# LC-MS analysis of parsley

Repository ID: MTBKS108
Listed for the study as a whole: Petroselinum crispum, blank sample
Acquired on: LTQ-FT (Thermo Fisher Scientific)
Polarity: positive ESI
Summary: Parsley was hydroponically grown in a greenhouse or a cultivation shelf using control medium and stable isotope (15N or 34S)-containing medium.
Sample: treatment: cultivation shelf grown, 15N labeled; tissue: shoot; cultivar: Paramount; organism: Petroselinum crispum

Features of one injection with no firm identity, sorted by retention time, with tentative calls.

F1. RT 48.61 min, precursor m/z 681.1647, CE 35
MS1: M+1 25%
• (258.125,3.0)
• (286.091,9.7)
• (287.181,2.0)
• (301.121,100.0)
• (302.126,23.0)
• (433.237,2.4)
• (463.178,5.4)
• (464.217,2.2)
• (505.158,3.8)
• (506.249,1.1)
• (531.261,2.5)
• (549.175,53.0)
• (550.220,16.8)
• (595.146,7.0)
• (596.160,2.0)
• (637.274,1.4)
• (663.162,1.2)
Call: Tentative composition C30H33O18+. This scan alone may not settle the call. (p = 0.73).
Chance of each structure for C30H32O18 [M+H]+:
- Chrysoeriol 7-O-(6''-malonyl-apiosyl-glucoside), COc1cc(-c2cc(=O)c3c(O)cc(OC4OC(COC(=O)CC(=O)O)C(O)C(O)C4OC4OCC(O)(CO)C4O)cc3o2)ccc1O, p=10%
- something else, p=90%
Peak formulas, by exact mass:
- m/z 301.121 C21H17O2+

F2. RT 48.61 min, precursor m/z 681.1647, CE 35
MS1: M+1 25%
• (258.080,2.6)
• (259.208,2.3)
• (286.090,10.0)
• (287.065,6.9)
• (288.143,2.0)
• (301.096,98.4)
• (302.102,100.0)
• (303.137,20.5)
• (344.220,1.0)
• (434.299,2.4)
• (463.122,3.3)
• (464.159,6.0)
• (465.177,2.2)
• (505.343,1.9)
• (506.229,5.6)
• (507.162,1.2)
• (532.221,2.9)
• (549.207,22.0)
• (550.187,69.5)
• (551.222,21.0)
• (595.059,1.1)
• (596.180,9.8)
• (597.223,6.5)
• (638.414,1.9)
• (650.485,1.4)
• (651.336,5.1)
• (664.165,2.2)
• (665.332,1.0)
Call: Tentative composition C30H33O18+. This scan alone may not settle the call. Much of the strong signal is not assigned to this ion.

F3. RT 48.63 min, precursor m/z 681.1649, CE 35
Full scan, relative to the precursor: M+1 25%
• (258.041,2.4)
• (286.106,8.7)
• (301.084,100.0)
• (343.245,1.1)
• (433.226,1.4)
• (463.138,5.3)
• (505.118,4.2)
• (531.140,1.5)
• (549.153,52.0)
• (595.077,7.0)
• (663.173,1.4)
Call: Tentative composition C30H33O18+. This scan alone may not settle the call.
